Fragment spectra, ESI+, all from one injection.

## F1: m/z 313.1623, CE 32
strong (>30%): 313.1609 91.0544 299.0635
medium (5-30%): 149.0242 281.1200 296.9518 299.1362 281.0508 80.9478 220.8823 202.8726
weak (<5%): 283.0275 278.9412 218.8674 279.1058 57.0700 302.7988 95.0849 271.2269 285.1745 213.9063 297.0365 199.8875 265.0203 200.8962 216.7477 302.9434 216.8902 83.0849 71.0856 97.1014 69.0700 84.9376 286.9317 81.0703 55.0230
Small ions: 97.1014 C7H13+, 91.0544 C7H7+, 71.0856 C5H11+, 69.0700 C5H9+, 57.0700 C4H9+. No confident formula. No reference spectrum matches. RT 958 s.

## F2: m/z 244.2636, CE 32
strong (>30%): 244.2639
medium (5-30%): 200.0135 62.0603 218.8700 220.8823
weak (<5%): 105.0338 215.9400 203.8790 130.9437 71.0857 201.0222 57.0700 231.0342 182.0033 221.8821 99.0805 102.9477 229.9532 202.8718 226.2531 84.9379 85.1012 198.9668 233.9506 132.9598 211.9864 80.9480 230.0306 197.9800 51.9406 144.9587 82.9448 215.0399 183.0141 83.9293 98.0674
C15H34NO+; most likely C15H33NO as [M+H]+. No structure assigned. The spectrum may be mixed. RT 956 s.

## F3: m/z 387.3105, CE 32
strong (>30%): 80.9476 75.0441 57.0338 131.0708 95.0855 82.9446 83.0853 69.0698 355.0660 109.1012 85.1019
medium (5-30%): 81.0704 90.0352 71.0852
Composition C22H43O5+; not identified further. (p = 0.99). RT 955 s.
Peak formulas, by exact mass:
57.0338 = C3H5O+
69.0698 = C5H9+
71.0852 = C5H11+
75.0441 = C3H7O2+
81.0704 = C6H9+
83.0853 = C6H11+
85.1019 = C6H13+
95.0855 = C7H11+
109.1012 = C8H13+
131.0708 = C6H11O3+

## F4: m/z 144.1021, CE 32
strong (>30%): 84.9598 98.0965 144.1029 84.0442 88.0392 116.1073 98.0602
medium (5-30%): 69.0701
Composition C7H14NO2+; not identified further. (p = 1.00). RT 956 s.
Peak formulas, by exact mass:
69.0701 = C5H9+ loss of C2H5NO2
84.0442 = C4H6NO+ loss of C3H8O
88.0392 = C3H6NO2+ loss of C4H8
98.0602 = C5H8NO+ loss of C2H6O
98.0965 = C6H12N+ loss of CH2O2
116.1073 = C6H14NO+ loss of CO
144.1029 = C7H14NO2+ precursor

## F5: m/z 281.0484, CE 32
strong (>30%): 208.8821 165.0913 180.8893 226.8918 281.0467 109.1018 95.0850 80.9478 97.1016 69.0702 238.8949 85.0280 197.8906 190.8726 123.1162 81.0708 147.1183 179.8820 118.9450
Reads as inorganic or metal-containing ion. A better scan would help confirm this. (p = 0.78). RT 958 s.

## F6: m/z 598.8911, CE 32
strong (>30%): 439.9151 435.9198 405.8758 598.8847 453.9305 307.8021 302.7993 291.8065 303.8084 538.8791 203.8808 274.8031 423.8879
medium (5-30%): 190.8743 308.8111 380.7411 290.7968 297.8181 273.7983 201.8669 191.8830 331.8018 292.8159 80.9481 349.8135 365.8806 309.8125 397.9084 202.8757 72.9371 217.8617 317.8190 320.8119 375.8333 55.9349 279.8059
Reads as inorganic or metal-containing ion. (p = 0.80). RT 956 s.

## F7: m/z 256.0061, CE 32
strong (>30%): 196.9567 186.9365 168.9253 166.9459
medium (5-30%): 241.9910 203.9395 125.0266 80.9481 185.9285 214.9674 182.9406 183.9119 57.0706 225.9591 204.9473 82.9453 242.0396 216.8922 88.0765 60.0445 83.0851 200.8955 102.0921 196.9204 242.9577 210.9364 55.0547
Reads as inorganic or metal-containing ion. (p = 0.80). RT 957 s.

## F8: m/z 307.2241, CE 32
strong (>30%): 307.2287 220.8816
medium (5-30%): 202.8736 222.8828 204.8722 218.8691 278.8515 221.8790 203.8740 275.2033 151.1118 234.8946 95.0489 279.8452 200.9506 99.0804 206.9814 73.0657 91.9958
Small ions: 99.0804 C6H11O+, 95.0489 C6H7O+. No confident formula. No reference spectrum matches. RT 958 s.

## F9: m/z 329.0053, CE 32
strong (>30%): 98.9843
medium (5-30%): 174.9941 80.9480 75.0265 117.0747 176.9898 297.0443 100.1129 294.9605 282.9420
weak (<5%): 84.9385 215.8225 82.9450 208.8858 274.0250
Reads as inorganic or metal-containing ion. (p = 0.80). RT 956 s.

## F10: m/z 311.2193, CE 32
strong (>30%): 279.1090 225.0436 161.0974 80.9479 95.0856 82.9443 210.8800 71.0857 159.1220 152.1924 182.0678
Reads as siloxane background ion. A better scan would help confirm this. (p = 0.93) The spectrum may be mixed. RT 957 s.

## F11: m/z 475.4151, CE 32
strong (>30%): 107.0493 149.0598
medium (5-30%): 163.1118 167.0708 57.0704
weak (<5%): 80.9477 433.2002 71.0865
Likely octadecyl 3-(3-tert-butyl-4-hydroxyphenyl)propanoate, CCCCCCCCCCCCCCCCCCOC(=O)CCc1ccc(O)c(C(C)(C)C)c1 or a close isomer (C31H54O3, [M+H]+). (p = 0.71). RT 958 s.
Structure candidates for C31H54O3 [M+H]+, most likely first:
octadecyl 3-(3-tert-butyl-4-hydroxyphenyl)propanoate, CCCCCCCCCCCCCCCCCCOC(=O)CCc1ccc(O)c(C(C)(C)C)c1 (0.71)
tetradecyl 3-(3,5-ditert-butyl-4-hydroxyphenyl)propanoate, CCCCCCCCCCCCCCOC(=O)CCc1cc(C(C)(C)C)c(O)c(C(C)(C)C)c1 (0.04)
not listed (0.25)
Peak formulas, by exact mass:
57.0704 = C4H9+
107.0493 = C7H7O+
149.0598 = C9H9O2+
163.1118 = C11H15O+
167.0708 = C9H11O3+

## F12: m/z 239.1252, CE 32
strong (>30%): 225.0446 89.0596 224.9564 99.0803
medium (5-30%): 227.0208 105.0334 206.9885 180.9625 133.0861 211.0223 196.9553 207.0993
Reads as metal adduct ion. (p = 0.93) The spectrum may be mixed. RT 957 s.

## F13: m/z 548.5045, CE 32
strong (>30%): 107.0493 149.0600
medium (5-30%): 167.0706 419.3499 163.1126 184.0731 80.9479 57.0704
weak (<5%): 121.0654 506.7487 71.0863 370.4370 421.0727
Likely Irganox 1076, CCCCCCCCCCCCCCCCCCOC(=O)CCc1cc(C(C)(C)C)c(O)c(C(C)(C)C)c1 or a close isomer (C35H62O3, [M+NH4]+). (p = 0.81). RT 955 s.
Structure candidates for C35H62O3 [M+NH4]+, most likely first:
Irganox 1076, CCCCCCCCCCCCCCCCCCOC(=O)CCc1cc(C(C)(C)C)c(O)c(C(C)(C)C)c1 (0.81)
not listed (0.19)
Peak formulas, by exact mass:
57.0704 = C4H9+
107.0493 = C7H7O+
121.0654 = C8H9O+
149.0600 = C9H9O2+
163.1126 = C11H15O+
167.0706 = C9H11O3+

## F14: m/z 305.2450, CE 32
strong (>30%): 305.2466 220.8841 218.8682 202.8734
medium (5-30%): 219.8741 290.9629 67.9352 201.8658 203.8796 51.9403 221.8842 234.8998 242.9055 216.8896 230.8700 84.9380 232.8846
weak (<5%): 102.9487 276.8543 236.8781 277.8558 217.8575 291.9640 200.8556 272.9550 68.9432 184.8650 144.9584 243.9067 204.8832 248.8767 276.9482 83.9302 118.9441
Composition C18H34NaO2+; not identified further. This ion alone may not settle the call. Much of the strong signal is not assigned to this ion. The spectrum may be mixed. RT 956 s.

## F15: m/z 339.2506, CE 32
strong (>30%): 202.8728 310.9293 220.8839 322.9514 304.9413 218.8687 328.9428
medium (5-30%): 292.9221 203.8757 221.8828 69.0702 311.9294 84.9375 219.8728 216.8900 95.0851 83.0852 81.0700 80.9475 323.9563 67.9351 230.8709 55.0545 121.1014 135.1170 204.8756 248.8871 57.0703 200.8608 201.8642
Ion formula probably C18H36NaO4+. This ion alone may not settle the call. Much of the strong signal is not assigned to this ion. The spectrum may be mixed. RT 956 s.

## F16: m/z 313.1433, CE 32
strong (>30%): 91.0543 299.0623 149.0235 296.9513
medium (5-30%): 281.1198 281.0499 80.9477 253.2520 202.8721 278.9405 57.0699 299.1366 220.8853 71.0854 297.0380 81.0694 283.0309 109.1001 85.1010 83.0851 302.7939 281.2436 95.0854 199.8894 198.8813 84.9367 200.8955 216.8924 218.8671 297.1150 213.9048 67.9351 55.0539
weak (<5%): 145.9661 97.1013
Small ions: 95.0854 C7H11+, 91.0543 C7H7+, 85.1010 C6H13+, 83.0851 C6H11+, 81.0694 C6H9+, 71.0854 C5H11+, 57.0699 C4H9+, 55.0539 C4H7+. No confident formula. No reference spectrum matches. The spectrum may be mixed. RT 955 s.

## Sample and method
Source: Homo sapiens
Acquired on: Thermo Q Exactive HF-X Orbitrap
Preparation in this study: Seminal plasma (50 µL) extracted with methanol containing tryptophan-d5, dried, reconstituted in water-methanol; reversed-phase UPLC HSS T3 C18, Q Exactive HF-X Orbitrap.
Run details: birth outcome: Not-live birth; material: seminal plasma; clinical group: low semen quality; chromatography: Reversed phase; Acquity UPLC HSS T3 C18 (100 x 2.1mm, 1.8um)
Title: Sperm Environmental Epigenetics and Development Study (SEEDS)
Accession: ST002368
